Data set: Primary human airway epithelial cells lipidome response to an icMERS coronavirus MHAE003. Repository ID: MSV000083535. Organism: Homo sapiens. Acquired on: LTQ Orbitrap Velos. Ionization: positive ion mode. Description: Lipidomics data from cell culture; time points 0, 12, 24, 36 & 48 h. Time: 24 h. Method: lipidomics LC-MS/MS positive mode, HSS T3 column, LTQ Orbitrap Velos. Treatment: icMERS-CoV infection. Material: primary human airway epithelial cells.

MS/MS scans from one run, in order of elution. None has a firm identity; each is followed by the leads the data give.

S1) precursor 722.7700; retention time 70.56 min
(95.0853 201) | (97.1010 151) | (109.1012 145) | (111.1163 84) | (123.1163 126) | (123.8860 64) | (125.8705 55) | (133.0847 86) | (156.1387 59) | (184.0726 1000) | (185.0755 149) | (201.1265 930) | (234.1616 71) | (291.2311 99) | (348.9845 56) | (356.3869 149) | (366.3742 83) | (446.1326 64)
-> Low-mass fragments fit 156.1387 C9H18NO+, 123.1163 C9H15+, 111.1163 C8H15+, 109.1012 C8H13+, 97.1010 C7H13+, 95.0853 C7H11+. No formula scored well. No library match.

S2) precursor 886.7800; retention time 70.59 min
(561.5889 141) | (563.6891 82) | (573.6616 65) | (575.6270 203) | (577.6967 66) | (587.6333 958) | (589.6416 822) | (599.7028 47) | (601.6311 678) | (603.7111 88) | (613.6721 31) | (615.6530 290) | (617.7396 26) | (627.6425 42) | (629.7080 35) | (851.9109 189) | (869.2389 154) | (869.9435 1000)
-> Ion formula probably C56H104NO6+.

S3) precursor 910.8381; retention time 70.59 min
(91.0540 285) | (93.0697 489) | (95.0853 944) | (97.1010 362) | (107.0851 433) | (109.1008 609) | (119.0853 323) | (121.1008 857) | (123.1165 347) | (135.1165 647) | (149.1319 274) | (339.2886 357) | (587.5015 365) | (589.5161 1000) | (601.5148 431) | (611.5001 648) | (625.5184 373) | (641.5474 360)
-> Low-mass fragments fit 149.1319 C11H17+, 135.1165 C10H15+, 123.1165 C9H15+, 121.1008 C9H13+, 119.0853 C9H11+, 109.1008 C8H13+, 107.0851 C8H11+, 97.1010 C7H13+, 95.0853 C7H11+, 93.0697 C7H9+, 91.0540 C7H7+. Commonly read as 91.0540 (benzyl or tropylium), though other structures fit. No formula scored well. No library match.

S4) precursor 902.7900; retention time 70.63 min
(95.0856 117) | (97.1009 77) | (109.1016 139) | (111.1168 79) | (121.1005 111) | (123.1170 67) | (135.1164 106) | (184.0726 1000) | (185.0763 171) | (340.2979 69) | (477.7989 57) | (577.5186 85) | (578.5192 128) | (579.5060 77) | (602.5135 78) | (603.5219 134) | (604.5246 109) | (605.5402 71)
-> Low-mass fragments fit 135.1164 C10H15+, 123.1170 C9H15+, 121.1005 C9H13+, 111.1168 C8H15+, 109.1016 C8H13+, 97.1009 C7H13+, 95.0856 C7H11+. No formula scored well. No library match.

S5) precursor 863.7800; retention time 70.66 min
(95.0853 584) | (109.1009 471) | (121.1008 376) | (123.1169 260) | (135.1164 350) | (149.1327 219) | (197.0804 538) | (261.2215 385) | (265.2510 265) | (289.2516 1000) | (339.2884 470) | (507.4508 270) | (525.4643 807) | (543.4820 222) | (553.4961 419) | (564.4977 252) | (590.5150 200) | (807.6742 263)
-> Low-mass fragments fit 149.1327 C11H17+, 135.1164 C10H15+, 123.1169 C9H15+, 121.1008 C9H13+, 109.1009 C8H13+, 95.0853 C7H11+. No formula scored well. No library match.

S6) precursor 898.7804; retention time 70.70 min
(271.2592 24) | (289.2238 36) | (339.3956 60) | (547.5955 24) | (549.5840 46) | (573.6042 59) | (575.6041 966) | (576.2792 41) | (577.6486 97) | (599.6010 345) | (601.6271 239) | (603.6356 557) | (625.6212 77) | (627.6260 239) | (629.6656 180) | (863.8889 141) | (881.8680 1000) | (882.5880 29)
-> Ion formula probably C57H104NO6+.

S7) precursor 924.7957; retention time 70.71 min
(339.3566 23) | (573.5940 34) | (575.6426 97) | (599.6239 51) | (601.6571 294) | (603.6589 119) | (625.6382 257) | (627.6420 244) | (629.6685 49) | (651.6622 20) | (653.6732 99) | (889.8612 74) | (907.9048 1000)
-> Ion formula probably C59H106NO6+. Some main peaks are unassigned, so the spectrum may be mixed.

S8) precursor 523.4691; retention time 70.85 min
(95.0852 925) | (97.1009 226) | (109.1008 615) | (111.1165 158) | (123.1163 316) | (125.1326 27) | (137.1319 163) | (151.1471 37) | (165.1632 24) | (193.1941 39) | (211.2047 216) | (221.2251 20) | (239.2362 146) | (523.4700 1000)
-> Ion formula probably C33H63O4+.
Fragment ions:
  523.4700 C33H63O4+ (precursor)
  239.2362 C16H31O+
  211.2047 C14H27O+
  193.1941 C14H25+
  151.1471 C11H19+
  137.1319 C10H17+
  123.1163 C9H15+
  111.1165 C8H15+
  109.1008 C8H13+
  97.1009 C7H13+
  95.0852 C7H11+
